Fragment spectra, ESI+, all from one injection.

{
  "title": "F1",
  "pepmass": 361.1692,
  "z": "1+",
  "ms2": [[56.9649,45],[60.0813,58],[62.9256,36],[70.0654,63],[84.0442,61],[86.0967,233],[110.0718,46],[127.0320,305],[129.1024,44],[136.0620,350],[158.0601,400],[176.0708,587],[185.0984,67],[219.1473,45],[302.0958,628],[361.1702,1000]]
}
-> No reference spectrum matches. Candidate ion formulas, none certain: C18H25N4O2S+ (79% of fragment height). Neutral losses: C3H9N to 302.0958. Small ions: 136.0620 C5H6N5+, 129.1024 C6H13N2O+, 86.0967 C5H12N+, 84.0442 C4H6NO+, 70.0654 C4H8N+, 60.0813 C3H10N+. Possible markers: 136.0620 (protonated adenine), 86.0967 (leucine or isoleucine immonium). Elutes at 25 s.

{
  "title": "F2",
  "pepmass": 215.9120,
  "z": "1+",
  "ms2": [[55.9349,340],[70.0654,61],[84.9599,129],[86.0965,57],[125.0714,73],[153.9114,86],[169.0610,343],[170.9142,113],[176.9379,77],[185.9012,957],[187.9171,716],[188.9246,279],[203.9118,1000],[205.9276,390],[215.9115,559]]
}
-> Likely inorganic or metal-containing ion. Elutes at 31 s.

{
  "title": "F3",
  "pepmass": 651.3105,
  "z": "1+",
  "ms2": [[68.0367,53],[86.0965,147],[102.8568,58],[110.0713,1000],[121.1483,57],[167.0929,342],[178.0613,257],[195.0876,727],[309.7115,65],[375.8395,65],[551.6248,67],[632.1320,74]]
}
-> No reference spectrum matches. Formula: undetermined. Small ions: 167.0929 C7H11N4O+, 110.0713 C5H8N3+, 86.0965 C5H12N+. Possible markers: 110.0713 (histidine immonium). Elutes at 152 s.

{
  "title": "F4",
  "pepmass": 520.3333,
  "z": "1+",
  "ms2": [[64.0938,50],[70.0654,358],[72.0813,120],[84.0810,76],[86.0965,227],[89.0598,1000,"C4H9O2+"],[110.0711,77],[129.1013,145],[133.0860,534,"C6H13O3+"],[166.0382,57],[177.1124,202,"C8H17O4+"],[201.8708,57],[307.3311,49],[330.0341,55],[393.2993,63]]
}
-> Best ion formula, uncertain: C22H50NO12+. A better scan would help confirm this. Elutes at 175 s.

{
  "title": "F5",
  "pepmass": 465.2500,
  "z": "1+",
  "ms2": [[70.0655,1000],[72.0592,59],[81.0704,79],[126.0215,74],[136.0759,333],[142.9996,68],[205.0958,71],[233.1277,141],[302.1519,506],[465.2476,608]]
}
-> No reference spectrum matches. Formula: undetermined. Small ions: 136.0759 C8H10NO+, 81.0704 C6H9+, 70.0655 C4H8N+. Possible markers: 136.0759 (tyrosine immonium), 70.0655 (proline immonium). Elutes at 251 s.

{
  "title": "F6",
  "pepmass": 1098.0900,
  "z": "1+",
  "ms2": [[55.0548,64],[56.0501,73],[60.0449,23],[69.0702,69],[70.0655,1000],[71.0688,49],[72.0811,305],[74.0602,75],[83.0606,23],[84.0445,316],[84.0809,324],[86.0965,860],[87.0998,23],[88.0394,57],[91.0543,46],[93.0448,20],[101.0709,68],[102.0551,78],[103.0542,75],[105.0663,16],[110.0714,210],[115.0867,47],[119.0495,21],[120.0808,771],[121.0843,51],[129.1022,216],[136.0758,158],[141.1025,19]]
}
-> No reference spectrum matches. Formula: undetermined. Small ions: 136.0758 C8H10NO+, 129.1022 C6H13N2O+, 120.0808 C8H10N+, 110.0714 C5H8N3+, 103.0542 C8H7+, 102.0551 C4H8NO2+, 101.0709 C4H9N2O+, 88.0394 C3H6NO2+, 86.0965 C5H12N+, 84.0809 C5H10N+, 84.0445 C4H6NO+, 74.0602 C3H8NO+, 72.0811 C4H10N+, 70.0655 C4H8N+, 69.0702 C5H9+, 56.0501 C3H6N+, 55.0548 C4H7+. Possible markers: 136.0758 (tyrosine immonium), 120.0808 (phenylalanine immonium), 110.0714 (histidine immonium). Elutes at 271 s.

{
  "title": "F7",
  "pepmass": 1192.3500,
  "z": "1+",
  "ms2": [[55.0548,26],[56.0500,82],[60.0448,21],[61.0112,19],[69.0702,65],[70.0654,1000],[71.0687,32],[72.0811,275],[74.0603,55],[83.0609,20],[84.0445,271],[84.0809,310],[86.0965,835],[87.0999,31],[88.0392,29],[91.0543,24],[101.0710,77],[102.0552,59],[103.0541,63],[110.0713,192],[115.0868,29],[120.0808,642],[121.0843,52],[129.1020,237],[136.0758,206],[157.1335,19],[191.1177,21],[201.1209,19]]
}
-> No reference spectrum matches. Formula: undetermined. Small ions: 136.0758 C8H10NO+, 129.1020 C6H13N2O+, 120.0808 C8H10N+, 110.0713 C5H8N3+, 103.0541 C8H7+, 102.0552 C4H8NO2+, 101.0710 C4H9N2O+, 86.0965 C5H12N+, 84.0809 C5H10N+, 84.0445 C4H6NO+, 74.0603 C3H8NO+, 72.0811 C4H10N+, 70.0654 C4H8N+, 69.0702 C5H9+, 56.0500 C3H6N+. Possible markers: 136.0758 (tyrosine immonium), 120.0808 (phenylalanine immonium), 110.0713 (histidine immonium). Elutes at 272 s.

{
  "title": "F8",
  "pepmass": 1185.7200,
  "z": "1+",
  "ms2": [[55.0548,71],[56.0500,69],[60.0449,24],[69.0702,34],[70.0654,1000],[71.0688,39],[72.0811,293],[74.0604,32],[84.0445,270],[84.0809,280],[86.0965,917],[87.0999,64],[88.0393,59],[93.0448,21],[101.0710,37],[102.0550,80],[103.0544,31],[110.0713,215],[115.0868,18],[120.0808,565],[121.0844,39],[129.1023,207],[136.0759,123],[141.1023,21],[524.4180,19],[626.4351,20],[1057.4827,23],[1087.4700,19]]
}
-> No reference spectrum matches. Formula: undetermined. Small ions: 136.0759 C8H10NO+, 129.1023 C6H13N2O+, 120.0808 C8H10N+, 110.0713 C5H8N3+, 102.0550 C4H8NO2+, 88.0393 C3H6NO2+, 86.0965 C5H12N+, 84.0809 C5H10N+, 84.0445 C4H6NO+, 72.0811 C4H10N+, 70.0654 C4H8N+, 56.0500 C3H6N+, 55.0548 C4H7+. Possible markers: 120.0808 (phenylalanine immonium), 110.0713 (histidine immonium), 86.0965 (leucine or isoleucine immonium). Elutes at 278 s.

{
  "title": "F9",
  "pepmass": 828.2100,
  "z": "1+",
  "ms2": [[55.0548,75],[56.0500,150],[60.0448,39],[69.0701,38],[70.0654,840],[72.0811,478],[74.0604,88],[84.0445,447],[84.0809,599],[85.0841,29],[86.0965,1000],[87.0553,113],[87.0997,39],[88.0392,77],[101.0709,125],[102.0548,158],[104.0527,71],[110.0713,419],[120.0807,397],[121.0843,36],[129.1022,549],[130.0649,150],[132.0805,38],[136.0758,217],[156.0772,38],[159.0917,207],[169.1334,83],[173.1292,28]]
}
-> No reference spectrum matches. Formula: undetermined. Small ions: 169.1334 C9H17N2O+, 159.0917 C10H11N2+, 136.0758 C8H10NO+, 130.0649 C9H8N+, 129.1022 C6H13N2O+, 120.0807 C8H10N+, 110.0713 C5H8N3+, 102.0548 C4H8NO2+, 101.0709 C4H9N2O+, 88.0392 C3H6NO2+, 87.0553 C3H7N2O+, 86.0965 C5H12N+, 84.0809 C5H10N+, 84.0445 C4H6NO+, 74.0604 C3H8NO+, 72.0811 C4H10N+, 70.0654 C4H8N+, 56.0500 C3H6N+, 55.0548 C4H7+. Possible markers: 159.0917 (tryptophan immonium), 136.0758 (tyrosine immonium), 120.0807 (phenylalanine immonium). Elutes at 283 s.

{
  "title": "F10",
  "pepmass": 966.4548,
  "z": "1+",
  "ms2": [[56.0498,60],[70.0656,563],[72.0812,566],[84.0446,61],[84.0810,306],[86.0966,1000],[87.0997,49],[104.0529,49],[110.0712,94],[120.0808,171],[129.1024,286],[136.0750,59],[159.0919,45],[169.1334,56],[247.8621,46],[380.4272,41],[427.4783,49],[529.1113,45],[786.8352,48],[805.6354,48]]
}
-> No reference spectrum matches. Formula: undetermined. Small ions: 169.1334 C9H17N2O+, 129.1024 C6H13N2O+, 120.0808 C8H10N+, 110.0712 C5H8N3+, 86.0966 C5H12N+, 84.0810 C5H10N+, 84.0446 C4H6NO+, 72.0812 C4H10N+, 70.0656 C4H8N+, 56.0498 C3H6N+. Possible markers: 120.0808 (phenylalanine immonium), 86.0966 (leucine or isoleucine immonium), 84.0810 (lysine or pipecolate immonium). Elutes at 337 s.

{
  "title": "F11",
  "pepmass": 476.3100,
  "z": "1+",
  "ms2": [[69.0702,49,"C5H9+"],[86.0966,1000,"C5H12N+"],[108.0473,47],[125.0000,212],[163.0156,286],[184.0742,97],[351.4158,53],[417.2390,71,"C19H39NaO6P+ (loss of C3H9N)"],[476.3130,821,"precursor"]]
}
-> A weak lead: LPC O-14:0, C22H48NO6P, [M+Na]+. Another ion of the same compound would help confirm this. Elutes at 348 s.

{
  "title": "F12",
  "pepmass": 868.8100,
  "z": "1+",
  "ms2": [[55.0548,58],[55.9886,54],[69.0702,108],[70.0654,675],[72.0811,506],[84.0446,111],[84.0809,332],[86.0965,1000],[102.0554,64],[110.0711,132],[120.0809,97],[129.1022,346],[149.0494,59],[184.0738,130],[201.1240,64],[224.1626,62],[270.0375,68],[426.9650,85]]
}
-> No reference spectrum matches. Formula: undetermined. Small ions: 129.1022 C6H13N2O+, 120.0809 C8H10N+, 110.0711 C5H8N3+, 102.0554 C4H8NO2+, 86.0965 C5H12N+, 84.0809 C5H10N+, 84.0446 C4H6NO+, 72.0811 C4H10N+, 70.0654 C4H8N+, 69.0702 C5H9+, 55.0548 C4H7+. Possible markers: 84.0809 (lysine or pipecolate immonium), 70.0654 (proline immonium). Elutes at 416 s.

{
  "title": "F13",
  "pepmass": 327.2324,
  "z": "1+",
  "ms2": [[57.0705,69,"C4H9+"],[89.0598,1000],[95.0161,105],[95.0855,89,"C7H11+"],[133.0862,625],[147.1166,77,"C11H15+"],[161.1306,59],[171.1166,77,"C13H15+"],[262.8965,63],[263.8897,70],[267.2103,61,"C20H27+ (loss of C2H4O2)"],[327.2329,620,"precursor"]]
}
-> Ion formula C22H31O2+; adduct and structure open. A better scan would help confirm this. Elutes at 440 s.

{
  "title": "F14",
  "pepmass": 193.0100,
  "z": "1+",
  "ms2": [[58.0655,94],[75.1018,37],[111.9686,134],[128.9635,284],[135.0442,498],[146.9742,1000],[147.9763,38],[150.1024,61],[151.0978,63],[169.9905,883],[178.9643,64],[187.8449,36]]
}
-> Likely inorganic or metal-containing ion. Elutes at 483 s.

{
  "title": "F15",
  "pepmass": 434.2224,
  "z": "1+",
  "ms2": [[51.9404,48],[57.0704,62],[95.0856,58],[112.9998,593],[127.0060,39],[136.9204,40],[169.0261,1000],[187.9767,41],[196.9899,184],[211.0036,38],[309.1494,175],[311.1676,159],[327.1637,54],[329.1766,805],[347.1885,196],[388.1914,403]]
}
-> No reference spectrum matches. Formula: undetermined. Small ions: 95.0856 C7H11+, 57.0704 C4H9+. Elutes at 492 s.

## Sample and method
Sample origin: Mus musculus
Mass spectrometer: Q Exactive
Preparation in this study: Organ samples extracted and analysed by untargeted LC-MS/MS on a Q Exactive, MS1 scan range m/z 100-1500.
This injection: material: lung; sex: female
Title: ABX 3D Mouse Plates 22-28
Accession: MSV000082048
